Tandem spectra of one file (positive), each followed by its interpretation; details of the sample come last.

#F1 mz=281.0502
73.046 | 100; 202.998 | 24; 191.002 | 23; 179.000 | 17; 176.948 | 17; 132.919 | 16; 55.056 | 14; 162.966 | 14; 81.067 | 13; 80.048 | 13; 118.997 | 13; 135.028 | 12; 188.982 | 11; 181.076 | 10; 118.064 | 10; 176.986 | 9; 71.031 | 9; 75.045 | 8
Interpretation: Reads as siloxane background ion. This scan alone may not settle the call. RT = 24.7 min

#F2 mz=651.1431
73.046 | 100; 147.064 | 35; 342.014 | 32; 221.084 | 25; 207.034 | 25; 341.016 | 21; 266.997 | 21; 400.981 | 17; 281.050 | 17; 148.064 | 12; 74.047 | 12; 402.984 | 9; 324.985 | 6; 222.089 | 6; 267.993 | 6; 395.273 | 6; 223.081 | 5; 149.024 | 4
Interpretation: Reads as siloxane background ion. RT = 24.7 min

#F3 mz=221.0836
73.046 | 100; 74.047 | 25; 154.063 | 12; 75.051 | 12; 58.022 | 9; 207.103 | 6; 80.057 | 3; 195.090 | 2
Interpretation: Reads as siloxane background ion. RT = 24.7 min

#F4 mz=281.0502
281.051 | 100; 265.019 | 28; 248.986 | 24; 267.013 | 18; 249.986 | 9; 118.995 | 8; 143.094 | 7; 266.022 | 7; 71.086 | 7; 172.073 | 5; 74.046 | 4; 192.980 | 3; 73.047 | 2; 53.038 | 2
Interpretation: Reads as siloxane background ion. This scan alone may not settle the call. RT = 24.7 min

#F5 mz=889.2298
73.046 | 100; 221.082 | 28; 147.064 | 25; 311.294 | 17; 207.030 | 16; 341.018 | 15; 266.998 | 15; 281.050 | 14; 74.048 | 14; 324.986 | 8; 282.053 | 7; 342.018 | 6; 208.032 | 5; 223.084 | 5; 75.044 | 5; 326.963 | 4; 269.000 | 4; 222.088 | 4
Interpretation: Reads as siloxane background ion. RT = 24.7 min

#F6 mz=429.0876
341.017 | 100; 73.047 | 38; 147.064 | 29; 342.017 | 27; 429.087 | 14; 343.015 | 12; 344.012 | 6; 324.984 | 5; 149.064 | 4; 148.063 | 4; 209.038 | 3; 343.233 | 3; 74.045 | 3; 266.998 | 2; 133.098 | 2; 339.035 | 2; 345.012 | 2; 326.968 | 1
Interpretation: Reads as siloxane background ion. RT = 24.8 min

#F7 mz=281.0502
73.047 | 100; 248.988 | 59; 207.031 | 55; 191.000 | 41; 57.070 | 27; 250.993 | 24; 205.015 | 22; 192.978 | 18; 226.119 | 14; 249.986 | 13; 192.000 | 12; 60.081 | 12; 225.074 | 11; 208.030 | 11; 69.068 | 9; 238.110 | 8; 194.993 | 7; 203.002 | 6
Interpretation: Reads as siloxane background ion. RT = 24.8 min

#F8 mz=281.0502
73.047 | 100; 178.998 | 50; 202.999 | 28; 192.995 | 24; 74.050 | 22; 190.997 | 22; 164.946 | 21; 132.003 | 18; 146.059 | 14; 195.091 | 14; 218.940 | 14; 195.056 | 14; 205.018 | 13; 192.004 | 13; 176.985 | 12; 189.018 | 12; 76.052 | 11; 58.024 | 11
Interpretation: Reads as siloxane background ion. This scan alone may not settle the call. RT = 24.8 min

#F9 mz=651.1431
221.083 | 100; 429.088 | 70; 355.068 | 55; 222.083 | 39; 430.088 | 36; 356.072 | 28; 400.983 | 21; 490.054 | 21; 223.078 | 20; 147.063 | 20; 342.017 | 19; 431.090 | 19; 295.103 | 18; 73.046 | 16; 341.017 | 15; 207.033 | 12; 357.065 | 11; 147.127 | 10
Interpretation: Reads as siloxane background ion. RT = 24.8 min

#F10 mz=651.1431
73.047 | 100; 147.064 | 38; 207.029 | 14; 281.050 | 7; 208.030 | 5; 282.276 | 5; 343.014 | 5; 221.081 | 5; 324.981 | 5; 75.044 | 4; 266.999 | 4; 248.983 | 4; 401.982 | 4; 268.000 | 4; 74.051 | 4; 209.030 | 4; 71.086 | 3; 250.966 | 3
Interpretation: Reads as siloxane background ion. RT = 24.8 min

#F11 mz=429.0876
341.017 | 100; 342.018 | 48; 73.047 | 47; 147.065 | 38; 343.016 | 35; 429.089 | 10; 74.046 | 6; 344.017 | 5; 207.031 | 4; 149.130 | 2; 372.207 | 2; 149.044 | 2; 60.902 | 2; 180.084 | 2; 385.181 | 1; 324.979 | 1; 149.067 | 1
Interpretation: Reads as siloxane background ion. RT = 24.8 min

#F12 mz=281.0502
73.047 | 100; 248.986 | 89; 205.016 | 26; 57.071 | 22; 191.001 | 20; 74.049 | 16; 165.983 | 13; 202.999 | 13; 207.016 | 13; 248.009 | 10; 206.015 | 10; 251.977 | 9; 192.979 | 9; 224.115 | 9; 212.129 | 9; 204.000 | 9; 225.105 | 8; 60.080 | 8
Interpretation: Reads as siloxane background ion. This scan alone may not settle the call. RT = 24.8 min

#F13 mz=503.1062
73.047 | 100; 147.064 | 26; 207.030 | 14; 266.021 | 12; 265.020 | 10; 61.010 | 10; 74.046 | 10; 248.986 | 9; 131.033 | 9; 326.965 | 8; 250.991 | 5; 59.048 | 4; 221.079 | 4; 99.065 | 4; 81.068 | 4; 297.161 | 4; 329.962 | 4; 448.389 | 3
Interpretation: Reads as siloxane background ion. RT = 24.8 min

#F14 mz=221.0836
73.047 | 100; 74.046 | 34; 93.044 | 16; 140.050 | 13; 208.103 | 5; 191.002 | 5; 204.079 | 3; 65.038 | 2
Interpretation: Reads as siloxane background ion. RT = 24.9 min

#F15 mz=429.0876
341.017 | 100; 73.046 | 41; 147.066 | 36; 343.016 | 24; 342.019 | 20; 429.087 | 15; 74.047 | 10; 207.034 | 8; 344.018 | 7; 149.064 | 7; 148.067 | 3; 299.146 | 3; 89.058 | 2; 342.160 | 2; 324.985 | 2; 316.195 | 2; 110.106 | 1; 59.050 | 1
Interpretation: Reads as siloxane background ion. RT = 24.9 min

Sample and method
Listed for the study as a whole: Tolypocladium inflatum, Tolypocladium geodes, Tolypocladium cylindrosporum, Tolypocladium tundrense
Acquired on: 6545 Q-TOF LC/MS
Preparation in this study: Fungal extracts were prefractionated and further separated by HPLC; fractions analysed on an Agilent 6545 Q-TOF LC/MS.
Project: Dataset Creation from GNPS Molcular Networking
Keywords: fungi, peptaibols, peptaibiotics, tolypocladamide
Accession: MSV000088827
